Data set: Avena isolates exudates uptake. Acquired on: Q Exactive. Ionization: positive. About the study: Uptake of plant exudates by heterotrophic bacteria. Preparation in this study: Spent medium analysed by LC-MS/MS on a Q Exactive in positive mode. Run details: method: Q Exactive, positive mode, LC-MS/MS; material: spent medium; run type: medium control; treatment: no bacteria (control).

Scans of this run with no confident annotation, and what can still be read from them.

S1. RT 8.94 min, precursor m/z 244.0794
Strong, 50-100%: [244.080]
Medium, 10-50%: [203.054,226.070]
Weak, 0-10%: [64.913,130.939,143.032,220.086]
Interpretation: No formula scored well. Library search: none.

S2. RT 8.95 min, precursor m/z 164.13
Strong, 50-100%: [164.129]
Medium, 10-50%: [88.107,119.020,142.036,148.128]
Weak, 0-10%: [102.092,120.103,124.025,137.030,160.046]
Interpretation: Fragments with one fitting formula: 120.103 C5H14NO2+, 102.092 C5H12NO+. No formula scored well. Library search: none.

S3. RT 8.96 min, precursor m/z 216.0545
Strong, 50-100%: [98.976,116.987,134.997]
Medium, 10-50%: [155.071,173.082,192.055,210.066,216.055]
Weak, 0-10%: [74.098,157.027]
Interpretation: Probably not a sample metabolite as such: calcium adduct ion, CaC7H14NO4+. Confidence 0.66.

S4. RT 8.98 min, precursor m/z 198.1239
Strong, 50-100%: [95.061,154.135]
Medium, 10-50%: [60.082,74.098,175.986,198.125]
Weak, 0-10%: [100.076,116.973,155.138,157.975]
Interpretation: Fragments with one fitting formula: 154.135 C8H16N3+, 100.076 C5H10NO+, 95.061 C5H7N2+, 74.098 C4H12N+. No formula scored well. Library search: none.

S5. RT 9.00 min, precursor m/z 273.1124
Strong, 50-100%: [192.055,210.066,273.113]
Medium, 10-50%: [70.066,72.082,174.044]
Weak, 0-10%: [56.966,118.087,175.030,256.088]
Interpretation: Fragments with one fitting formula: 72.082 C4H10N+, 70.066 C4H8N+. No formula scored well. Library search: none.

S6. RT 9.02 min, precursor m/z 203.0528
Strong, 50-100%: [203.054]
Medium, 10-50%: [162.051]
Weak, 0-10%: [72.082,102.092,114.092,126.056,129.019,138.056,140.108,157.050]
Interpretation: Fragments with one fitting formula: 138.056 C7H8NO2+. No formula scored well. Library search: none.

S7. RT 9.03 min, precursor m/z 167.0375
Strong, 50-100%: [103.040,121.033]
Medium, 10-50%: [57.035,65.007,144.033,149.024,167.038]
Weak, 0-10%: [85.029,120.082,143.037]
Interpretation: Fragments with one fitting formula: 103.040 C4H7O3+. No formula scored well. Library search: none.

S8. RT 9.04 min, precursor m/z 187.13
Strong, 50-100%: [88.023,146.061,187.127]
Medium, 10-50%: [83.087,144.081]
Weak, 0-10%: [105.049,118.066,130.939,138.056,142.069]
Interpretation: No formula scored well. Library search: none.
